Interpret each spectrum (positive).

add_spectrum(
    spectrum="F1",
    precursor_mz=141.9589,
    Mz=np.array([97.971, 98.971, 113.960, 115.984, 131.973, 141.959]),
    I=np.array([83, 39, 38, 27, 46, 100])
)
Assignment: Likely inorganic or metal-containing ion. RT = 1.4 min

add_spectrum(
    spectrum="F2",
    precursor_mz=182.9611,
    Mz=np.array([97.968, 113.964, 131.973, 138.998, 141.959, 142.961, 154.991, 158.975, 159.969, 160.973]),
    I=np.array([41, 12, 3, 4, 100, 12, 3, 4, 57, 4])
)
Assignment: Likely inorganic or metal-containing ion. RT = 0.8 min

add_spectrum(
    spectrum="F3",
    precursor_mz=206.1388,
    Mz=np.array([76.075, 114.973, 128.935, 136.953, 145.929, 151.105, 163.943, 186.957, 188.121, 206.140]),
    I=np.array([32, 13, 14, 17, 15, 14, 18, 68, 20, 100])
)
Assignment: Ion formula probably C9H20NO4+. This scan alone may not settle the call. Some main peaks are unassigned, so the spectrum may be mixed. RT = 1.7 min

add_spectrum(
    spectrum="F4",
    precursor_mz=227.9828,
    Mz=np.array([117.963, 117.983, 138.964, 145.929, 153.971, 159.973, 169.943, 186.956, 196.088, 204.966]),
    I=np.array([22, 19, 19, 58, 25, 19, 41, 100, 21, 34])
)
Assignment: Likely inorganic or metal-containing ion. This scan alone may not settle the call. RT = 1.1 min

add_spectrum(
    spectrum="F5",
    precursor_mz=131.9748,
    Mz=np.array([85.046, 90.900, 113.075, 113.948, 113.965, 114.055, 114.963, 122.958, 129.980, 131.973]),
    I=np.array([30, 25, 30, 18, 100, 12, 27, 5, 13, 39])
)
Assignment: Precursor loses H2O to 113.965. RT = 1.9 min

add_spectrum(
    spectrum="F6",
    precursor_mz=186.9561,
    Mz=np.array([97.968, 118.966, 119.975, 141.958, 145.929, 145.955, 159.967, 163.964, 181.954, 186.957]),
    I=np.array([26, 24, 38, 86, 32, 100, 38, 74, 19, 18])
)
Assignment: Likely inorganic or metal-containing ion. RT = 0.8 min

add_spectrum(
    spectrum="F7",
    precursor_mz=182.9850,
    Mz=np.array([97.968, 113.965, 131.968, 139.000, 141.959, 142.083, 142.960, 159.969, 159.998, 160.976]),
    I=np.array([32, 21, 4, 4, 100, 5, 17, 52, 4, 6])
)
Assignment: Likely inorganic or metal-containing ion. RT = 2.0 min

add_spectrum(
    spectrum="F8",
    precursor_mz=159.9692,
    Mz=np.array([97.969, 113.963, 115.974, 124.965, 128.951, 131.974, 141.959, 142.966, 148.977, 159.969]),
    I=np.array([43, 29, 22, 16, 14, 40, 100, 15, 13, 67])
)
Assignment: Likely inorganic or metal-containing ion. RT = 0.8 min

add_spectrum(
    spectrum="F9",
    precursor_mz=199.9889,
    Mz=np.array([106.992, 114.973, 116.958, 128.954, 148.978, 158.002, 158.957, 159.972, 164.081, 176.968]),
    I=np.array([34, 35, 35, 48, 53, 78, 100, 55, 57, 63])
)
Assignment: Likely inorganic or metal-containing ion. This scan alone may not settle the call. RT = 1.8 min

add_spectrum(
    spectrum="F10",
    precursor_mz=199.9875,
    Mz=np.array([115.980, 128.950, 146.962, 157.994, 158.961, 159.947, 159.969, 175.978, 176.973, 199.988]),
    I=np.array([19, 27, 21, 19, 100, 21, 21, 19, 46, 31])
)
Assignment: Likely inorganic or metal-containing ion. RT = 0.8 min

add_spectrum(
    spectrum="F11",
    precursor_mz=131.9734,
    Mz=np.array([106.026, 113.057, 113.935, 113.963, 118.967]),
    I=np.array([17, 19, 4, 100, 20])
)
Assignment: Likely inorganic or metal-containing ion. This scan alone may not settle the call. RT = 1.0 min

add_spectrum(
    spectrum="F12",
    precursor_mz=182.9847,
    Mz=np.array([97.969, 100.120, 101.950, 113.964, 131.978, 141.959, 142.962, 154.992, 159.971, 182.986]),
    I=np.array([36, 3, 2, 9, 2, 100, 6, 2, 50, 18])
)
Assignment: Likely inorganic or metal-containing ion. RT = 2.5 min

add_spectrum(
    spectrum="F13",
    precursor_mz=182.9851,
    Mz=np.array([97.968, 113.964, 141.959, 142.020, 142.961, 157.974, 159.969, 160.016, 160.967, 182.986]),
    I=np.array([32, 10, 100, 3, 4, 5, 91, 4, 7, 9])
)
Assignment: Likely inorganic or metal-containing ion. RT = 1.4 min

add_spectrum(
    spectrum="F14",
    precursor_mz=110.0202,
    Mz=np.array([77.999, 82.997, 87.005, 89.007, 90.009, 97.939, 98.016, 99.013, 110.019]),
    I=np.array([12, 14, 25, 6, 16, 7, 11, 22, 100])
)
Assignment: Reads as magnesium adduct ion (MgC2H7O2Na+). This scan alone may not settle the call. RT = 2.1 min

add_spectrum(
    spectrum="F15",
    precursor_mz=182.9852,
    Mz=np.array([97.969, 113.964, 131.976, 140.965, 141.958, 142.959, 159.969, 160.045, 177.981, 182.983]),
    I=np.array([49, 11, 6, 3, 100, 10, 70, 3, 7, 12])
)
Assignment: Likely inorganic or metal-containing ion. RT = 0.8 min

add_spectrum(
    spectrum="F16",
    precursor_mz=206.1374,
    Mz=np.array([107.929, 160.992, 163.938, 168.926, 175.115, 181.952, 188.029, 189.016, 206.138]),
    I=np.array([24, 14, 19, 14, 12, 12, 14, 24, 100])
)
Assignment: Ion formula probably C9H20NO4+. This scan alone may not settle the call. Some main peaks are unassigned, so the spectrum may be mixed. RT = 2.1 min

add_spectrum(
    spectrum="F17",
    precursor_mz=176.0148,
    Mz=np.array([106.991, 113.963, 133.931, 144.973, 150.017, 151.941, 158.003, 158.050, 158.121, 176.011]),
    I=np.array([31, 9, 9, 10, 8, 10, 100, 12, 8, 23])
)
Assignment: Likely inorganic or metal-containing ion. This scan alone may not settle the call. RT = 1.0 min

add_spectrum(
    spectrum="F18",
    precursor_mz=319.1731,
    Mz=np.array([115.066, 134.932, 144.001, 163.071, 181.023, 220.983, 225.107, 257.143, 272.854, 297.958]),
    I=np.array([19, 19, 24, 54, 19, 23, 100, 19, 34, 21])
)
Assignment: The ion is C11H23N6O5+. This scan alone may not settle the call. Some main peaks are unassigned, so the spectrum may be mixed. RT = 2.7 min

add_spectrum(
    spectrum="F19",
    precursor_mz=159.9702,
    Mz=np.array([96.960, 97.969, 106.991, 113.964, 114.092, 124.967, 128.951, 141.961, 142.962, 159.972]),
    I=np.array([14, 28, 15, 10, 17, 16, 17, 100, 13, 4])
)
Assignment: Ion formula probably C4H2NO4S+. This scan alone may not settle the call. RT = 2.6 min

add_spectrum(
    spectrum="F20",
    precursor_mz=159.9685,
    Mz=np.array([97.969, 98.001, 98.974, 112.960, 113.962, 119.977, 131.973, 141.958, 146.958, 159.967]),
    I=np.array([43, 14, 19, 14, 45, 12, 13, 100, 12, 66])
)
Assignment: Likely inorganic or metal-containing ion. This scan alone may not settle the call. RT = 2.0 min

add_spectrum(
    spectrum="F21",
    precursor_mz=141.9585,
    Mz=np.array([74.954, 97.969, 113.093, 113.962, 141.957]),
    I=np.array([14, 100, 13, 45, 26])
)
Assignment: Ion formula probably C4NO3S+. This ion alone may not settle the call. RT = 2.6 min.
Peak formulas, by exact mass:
- 97.969: C3NOS+ (loss of CO2)

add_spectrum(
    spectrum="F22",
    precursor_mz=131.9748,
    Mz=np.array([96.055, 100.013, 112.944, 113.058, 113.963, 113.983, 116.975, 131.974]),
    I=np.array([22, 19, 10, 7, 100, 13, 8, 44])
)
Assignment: Ion formula probably C3H2NO3S+. This scan alone may not settle the call. RT = 0.9 min

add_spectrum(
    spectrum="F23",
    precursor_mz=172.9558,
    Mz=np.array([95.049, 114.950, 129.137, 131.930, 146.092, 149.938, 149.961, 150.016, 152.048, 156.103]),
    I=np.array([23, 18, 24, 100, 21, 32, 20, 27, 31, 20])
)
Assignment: Likely inorganic or metal-containing ion. This scan alone may not settle the call. RT = 2.3 min

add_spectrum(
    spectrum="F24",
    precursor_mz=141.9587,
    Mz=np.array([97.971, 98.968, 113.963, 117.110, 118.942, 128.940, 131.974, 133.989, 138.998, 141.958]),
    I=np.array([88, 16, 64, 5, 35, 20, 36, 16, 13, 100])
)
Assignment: Likely inorganic or metal-containing ion. RT = 0.8 min

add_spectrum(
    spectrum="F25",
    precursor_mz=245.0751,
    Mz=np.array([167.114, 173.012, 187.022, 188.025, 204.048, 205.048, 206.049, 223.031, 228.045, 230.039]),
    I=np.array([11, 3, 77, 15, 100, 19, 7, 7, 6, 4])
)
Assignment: Ion formula probably C10H14FN2O2S+. This ion alone may not settle the call. RT = 2.0 min.
Peak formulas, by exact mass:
- 204.048: C8H11FNO2S+ (loss of C2H3N)
- 187.022: C8H8FO2S+ (loss of C2H6N2)

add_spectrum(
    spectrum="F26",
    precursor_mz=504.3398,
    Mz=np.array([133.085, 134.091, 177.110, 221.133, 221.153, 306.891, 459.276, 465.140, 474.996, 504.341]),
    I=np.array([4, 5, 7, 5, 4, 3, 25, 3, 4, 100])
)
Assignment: Ion formula probably C22H50NO11+. This spectrum alone may not be enough to confirm it. RT = 2.7 min

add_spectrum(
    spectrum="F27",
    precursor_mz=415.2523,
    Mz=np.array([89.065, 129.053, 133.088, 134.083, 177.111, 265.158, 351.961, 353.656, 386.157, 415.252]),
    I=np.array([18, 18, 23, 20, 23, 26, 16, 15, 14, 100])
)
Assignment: Ion formula probably C18H39O10+. This scan alone may not settle the call. Some main peaks are unassigned, so the spectrum may be mixed. RT = 2.6 min

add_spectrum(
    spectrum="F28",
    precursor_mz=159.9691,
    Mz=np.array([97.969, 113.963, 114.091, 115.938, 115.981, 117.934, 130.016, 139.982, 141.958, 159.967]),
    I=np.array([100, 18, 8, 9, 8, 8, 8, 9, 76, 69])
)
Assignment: Likely inorganic or metal-containing ion. RT = 1.4 min

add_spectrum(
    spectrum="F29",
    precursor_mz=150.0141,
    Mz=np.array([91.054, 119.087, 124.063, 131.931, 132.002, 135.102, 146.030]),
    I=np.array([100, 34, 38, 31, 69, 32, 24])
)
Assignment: No confident match or formula. RT = 1.3 min

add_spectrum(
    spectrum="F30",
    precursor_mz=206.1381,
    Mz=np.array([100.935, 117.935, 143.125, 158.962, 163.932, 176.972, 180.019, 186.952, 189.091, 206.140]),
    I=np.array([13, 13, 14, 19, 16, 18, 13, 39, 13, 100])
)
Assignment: The ion is C9H20NO4+. This scan alone may not settle the call. Some main peaks are unassigned, so the spectrum may be mixed. RT = 0.9 min

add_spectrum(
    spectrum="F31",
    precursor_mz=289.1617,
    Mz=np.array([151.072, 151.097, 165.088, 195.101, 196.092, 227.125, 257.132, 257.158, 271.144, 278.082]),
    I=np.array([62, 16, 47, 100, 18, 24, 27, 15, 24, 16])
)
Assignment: Likely COCN(CO)c1nc(N)nc(N(COC)COC)n1 (C10H20N6O4, [M+H]+). RT = 2.4 min.
Chance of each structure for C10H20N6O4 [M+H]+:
- COCN(CO)c1nc(N)nc(N(COC)COC)n1 70%
- COCNc1nc(NCOC)nc(N(CO)COC)n1 3%
- not listed 27%
Peak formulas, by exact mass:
- 227.125: C8H15N6O2+ (loss of C2H6O2)
- 195.101: C9H13N3O2+•

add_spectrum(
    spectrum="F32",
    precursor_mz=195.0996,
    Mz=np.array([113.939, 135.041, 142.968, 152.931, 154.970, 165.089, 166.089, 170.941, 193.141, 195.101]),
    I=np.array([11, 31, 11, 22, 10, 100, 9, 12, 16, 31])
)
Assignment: Ion formula probably C9H16NaO3+. RT = 2.7 min.
Peak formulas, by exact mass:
- 195.101: precursor
- 165.089: C8H14NaO2+ (loss of CH2O)
- 135.041: C6H8NaO2+ (loss of C3H8O)

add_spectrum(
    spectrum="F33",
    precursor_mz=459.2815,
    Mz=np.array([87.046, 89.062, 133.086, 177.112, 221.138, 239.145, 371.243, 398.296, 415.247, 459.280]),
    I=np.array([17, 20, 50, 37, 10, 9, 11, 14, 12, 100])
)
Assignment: Likely decaethylene glycol, OCCOCCOCCOCCOCCOCCOCCOCCOCCOCCO (C20H42O11, [M+H]+). RT = 2.7 min

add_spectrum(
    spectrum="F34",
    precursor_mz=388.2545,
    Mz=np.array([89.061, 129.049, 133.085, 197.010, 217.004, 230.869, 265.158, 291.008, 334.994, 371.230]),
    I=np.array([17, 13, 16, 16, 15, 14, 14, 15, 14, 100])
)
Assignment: The ion is C16H38NO9+. This scan alone may not settle the call. RT = 2.5 min

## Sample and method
Species: Homo sapiens
Instrument: maXis
Sample metadata: clinical group: severe dental caries; material: saliva; dentition stage: Mixed; method: C18 reverse phase, ESI positive, maXis; extract: methanol-water (4:1)
Data set: Children Saliva
